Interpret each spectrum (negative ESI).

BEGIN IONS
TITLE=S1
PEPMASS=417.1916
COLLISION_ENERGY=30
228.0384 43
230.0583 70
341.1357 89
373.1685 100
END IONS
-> Ion formula C23H29O7-; adduct and structure open. A better scan would help confirm this. It comes off at 298 s.

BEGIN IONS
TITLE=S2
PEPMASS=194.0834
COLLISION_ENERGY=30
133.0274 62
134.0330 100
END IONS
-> Ion C10H12NO3-, likely [M-H]- of C10H13NO3; structure open. Some main peaks are unassigned, so the spectrum may be mixed. The spectrum may be mixed. It comes off at 300 s.

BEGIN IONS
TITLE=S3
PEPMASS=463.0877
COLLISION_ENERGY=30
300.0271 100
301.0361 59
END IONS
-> [M-H]- of C21H20O12; probably Hyperoside, O=c1c(OC2OC(CO)C(O)C(O)C2O)c(-c2ccc(O)c(O)c2)oc2cc(O)cc(O)c12 or a near isomer. Likely class: Flavonoids. Estimated probability 0.81. It comes off at 301 s.
Candidates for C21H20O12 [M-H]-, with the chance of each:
  Hyperoside, O=c1c(OC2OC(CO)C(O)C(O)C2O)c(-c2ccc(O)c(O)c2)oc2cc(O)cc(O)c12 28%
  Isoquercitroside, O=c1c(OC2OC(C(O)CO)C(O)C2O)c(-c2ccc(O)c(O)c2)oc2cc(O)cc(O)c12 9%
  something else 63%
Fragment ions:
  301.0361 = C15H9O7-
  300.0271 = C15H8O7-•

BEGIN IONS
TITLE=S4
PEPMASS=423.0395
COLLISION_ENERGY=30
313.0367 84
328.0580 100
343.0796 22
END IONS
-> Ion C18H15O10S-, likely [M-H]- of C18H16O10S; structure open. It comes off at 302 s.

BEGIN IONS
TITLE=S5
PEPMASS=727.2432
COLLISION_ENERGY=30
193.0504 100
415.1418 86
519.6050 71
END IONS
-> Ion formula probably C40H39O13-. A better scan would help confirm this. It comes off at 304 s.

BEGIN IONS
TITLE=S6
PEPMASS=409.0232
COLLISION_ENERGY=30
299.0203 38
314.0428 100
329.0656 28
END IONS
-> Ion C17H13O10S-, likely [M-H]- of C17H14O10S; structure open. Likely class: Flavonoids. Estimated probability 0.99. It comes off at 304 s.
Fragment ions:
  329.0656 = C17H13O7- (SO3 lost)
  314.0428 = C16H10O7-•

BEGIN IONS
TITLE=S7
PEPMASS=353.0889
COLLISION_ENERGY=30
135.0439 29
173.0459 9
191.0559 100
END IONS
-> Likely Chlorogenic Acid, O=C(C=Cc1ccc(O)c(O)c1)OC1CC(O)(C(=O)O)CC(O)C1O (C16H18O9, [M-H]-). Likely class: Organooxygen compounds. Estimated probability 0.87. It comes off at 306 s.
Candidates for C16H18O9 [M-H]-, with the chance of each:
  Chlorogenic Acid, O=C(C=Cc1ccc(O)c(O)c1)OC1CC(O)(C(=O)O)CC(O)C1O 87%
  something else 13%
Fragment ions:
  191.0559 = C7H11O6- quinate
  173.0459 = C7H9O5-

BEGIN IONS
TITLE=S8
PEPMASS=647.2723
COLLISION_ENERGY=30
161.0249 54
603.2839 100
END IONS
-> Ion formula probably C33H43O13-. A better scan would help confirm this. It comes off at 307 s.

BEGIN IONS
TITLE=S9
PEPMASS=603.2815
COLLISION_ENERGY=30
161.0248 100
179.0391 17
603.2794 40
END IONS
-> Ion formula probably C32H43O11-. Estimated probability 0.68. It comes off at 307 s.
Fragment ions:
  603.2794 = C32H43O11- precursor
  161.0248 = C9H5O3-

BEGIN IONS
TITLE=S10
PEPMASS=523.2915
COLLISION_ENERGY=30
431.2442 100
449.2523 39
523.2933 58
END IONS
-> Ion formula probably C28H43O9-. Estimated probability 0.54. It comes off at 308 s.
Fragment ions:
  523.2933 = C28H43O9- precursor
  449.2523 = C25H37O7- (C3H6O2 lost)
  431.2442 = C25H35O6- (C3H8O3 lost)

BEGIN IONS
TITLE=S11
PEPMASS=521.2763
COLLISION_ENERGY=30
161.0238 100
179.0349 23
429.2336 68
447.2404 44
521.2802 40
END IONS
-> Ion formula C28H41O9-; adduct and structure open. A better scan would help confirm this. Estimated probability 0.97. It comes off at 308 s.
Fragment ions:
  521.2802 = C28H41O9- precursor
  179.0349 = C9H7O4-
  161.0238 = C9H5O3-

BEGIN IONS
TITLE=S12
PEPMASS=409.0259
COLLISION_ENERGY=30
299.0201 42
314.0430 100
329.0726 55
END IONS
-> Ion C17H13O10S-, likely [M-H]- of C17H14O10S; structure open. Likely class: Flavonoids. Estimated probability 0.99. It comes off at 309 s.
Fragment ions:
  314.0430 = C16H10O7-•

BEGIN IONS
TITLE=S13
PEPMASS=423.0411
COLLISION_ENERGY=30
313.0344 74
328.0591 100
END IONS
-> Ion C18H15O10S-, likely [M-H]- of C18H16O10S; structure open. Likely class: Flavonoids. Estimated probability 0.98. It comes off at 312 s.
Candidates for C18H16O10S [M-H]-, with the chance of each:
  Mikanin 3-O-sulfate, COc1ccc(-c2oc3cc(OC)c(OC)c(O)c3c(=O)c2OS(=O)(=O)O)cc1 6%
  Quercetin 7,3',4'-trimethyl ether 3-sulfate, COc1cc(O)c2c(=O)c(OS(=O)(=O)O)c(-c3ccc(OC)c(OC)c3)oc2c1 4%
  COc1ccc(-c2oc3cc(OS(=O)(=O)O)c(OC)c(O)c3c(=O)c2OC)cc1 (in silico) 4%
  something else 86%
Fragment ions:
  328.0591 = C17H12O7-•
  313.0344 = C16H9O7-

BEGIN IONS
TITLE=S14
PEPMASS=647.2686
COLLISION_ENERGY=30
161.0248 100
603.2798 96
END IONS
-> Ion C33H43O13-, likely [M-H]- of C33H44O13; structure open. Estimated probability 0.97. It comes off at 313 s.
Fragment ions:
  603.2798 = C32H43O11- (CO2 lost)
  161.0248 = C9H5O3-

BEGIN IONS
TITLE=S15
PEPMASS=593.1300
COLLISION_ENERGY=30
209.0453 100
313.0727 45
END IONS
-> Ion formula C30H25O13-; adduct and structure open. Estimated probability 0.97. It comes off at 313 s.
Fragment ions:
  209.0453 = C10H9O5-

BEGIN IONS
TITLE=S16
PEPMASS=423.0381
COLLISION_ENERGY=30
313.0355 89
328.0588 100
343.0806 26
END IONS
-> Ion C18H15O10S-, likely [M-H]- of C18H16O10S; structure open. Likely class: Flavonoids. Estimated probability 0.98. It comes off at 314 s.
Candidates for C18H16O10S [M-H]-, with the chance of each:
  Mikanin 3-O-sulfate, COc1ccc(-c2oc3cc(OC)c(OC)c(O)c3c(=O)c2OS(=O)(=O)O)cc1 6%
  Quercetin 7,3',4'-trimethyl ether 3-sulfate, COc1cc(O)c2c(=O)c(OS(=O)(=O)O)c(-c3ccc(OC)c(OC)c3)oc2c1 4%
  COc1ccc(-c2oc3cc(OS(=O)(=O)O)c(OC)c(O)c3c(=O)c2OC)cc1 (in silico) 4%
  something else 86%
Fragment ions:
  343.0806 = C18H15O7- (SO3 lost)
  328.0588 = C17H12O7-•
  313.0355 = C16H9O7-

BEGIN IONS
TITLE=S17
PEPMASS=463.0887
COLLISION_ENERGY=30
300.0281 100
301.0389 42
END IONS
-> [M-H]- of C21H20O12; probably Hyperoside, O=c1c(OC2OC(CO)C(O)C(O)C2O)c(-c2ccc(O)c(O)c2)oc2cc(O)cc(O)c12 or a near isomer. Likely class: Flavonoids. Estimated probability 0.81. It comes off at 315 s.
Candidates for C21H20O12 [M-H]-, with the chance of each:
  Hyperoside, O=c1c(OC2OC(CO)C(O)C(O)C2O)c(-c2ccc(O)c(O)c2)oc2cc(O)cc(O)c12 28%
  Isoquercitroside, O=c1c(OC2OC(C(O)CO)C(O)C2O)c(-c2ccc(O)c(O)c2)oc2cc(O)cc(O)c12 9%
  something else 63%
Fragment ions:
  300.0281 = C15H8O7-•

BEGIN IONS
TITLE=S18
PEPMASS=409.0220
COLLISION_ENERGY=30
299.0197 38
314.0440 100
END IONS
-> Ion C17H13O10S-, likely [M-H]- of C17H14O10S; structure open. It comes off at 315 s.

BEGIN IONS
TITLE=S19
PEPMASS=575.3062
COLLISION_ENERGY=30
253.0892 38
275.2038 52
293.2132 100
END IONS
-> Ion formula probably C28H47O12-. A better scan would help confirm this. It comes off at 316 s.

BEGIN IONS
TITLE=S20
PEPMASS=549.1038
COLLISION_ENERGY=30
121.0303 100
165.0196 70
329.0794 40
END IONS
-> Ion formula probably C28H21O12-. A better scan would help confirm this. Estimated probability 0.82. It comes off at 316 s.
Candidates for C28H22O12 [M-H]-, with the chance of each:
  O=C(O)c1ccc(C(=O)OCCOC(=O)c2ccc(C(=O)OCCOC(=O)c3ccc(C(=O)O)cc3)cc2)cc1 26%
  something else 74%
Fragment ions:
  165.0196 = C8H5O4-
  121.0303 = C7H5O2-

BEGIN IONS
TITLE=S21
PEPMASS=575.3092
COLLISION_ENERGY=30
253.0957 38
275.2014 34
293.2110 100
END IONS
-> Ion formula C28H47O12-; adduct and structure open. Likely class: Fatty Acyls. Estimated probability 0.99. It comes off at 316 s.
Fragment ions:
  293.2110 = C18H29O3-
  275.2014 = C18H27O2-

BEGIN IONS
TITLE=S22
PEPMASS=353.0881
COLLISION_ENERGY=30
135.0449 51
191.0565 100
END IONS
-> [M-H]- of C16H18O9: Chlorogenic Acid, O=C(C=Cc1ccc(O)c(O)c1)OC1CC(O)(C(=O)O)CC(O)C1O, or an isomer much like it. Likely class: Cinnamic acids and derivatives. Estimated probability 0.93. It comes off at 317 s.
Candidates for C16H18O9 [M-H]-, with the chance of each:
  Chlorogenic Acid, O=C(C=Cc1ccc(O)c(O)c1)OC1CC(O)(C(=O)O)CC(O)C1O 42%
  Cryptochlorogenic acid, O=C(C=Cc1ccc(O)c(O)c1)OC1C(O)CC(O)(C(=O)O)CC1O 4%
  something else 54%
Fragment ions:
  191.0565 = C7H11O6-
  135.0449 = C8H7O2-

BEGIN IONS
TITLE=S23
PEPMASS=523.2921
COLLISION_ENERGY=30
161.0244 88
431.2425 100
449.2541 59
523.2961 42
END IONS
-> Ion formula probably C28H43O9-. This ion alone may not settle the call. Estimated probability 0.72. It comes off at 318 s.
Fragment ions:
  523.2961 = C28H43O9- precursor
  449.2541 = C25H37O7- (C3H6O2 lost)
  431.2425 = C25H35O6- (C3H8O3 lost)
  161.0244 = C9H5O3-

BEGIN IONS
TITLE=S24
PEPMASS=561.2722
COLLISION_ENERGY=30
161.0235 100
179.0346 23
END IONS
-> Ion C30H41O10-, likely [M-H]- of C30H42O10; structure open. Likely class: Prenol lipids. Estimated probability 0.92. It comes off at 319 s.
Fragment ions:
  179.0346 = C9H7O4-
  161.0235 = C9H5O3-

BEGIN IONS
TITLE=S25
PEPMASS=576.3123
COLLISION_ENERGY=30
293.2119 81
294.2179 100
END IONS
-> Ion formula C28H47O12-; adduct and structure open. The selected precursor is its M+1 isotope peak. It comes off at 320 s.

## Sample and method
Organism: Ipomoea batatas
MS platform: Shimadzu LCMS-9030
Preparation in this study: Leaves ground in liquid nitrogen, extracted with 80% ice-cold methanol, sonicated, centrifuged, filtered (0.22 µm). Reversed-phase C18 UHPLC, Shimadzu LCMS-9030 qTOF, negative mode.
Sample metadata: material: leaves; strain: Atacama; method: reversed-phase C18, negative mode, Shimadzu LCMS-9030 qTOF; extract: 80% methanol; sample source: leaves Biological Replication
Dataset: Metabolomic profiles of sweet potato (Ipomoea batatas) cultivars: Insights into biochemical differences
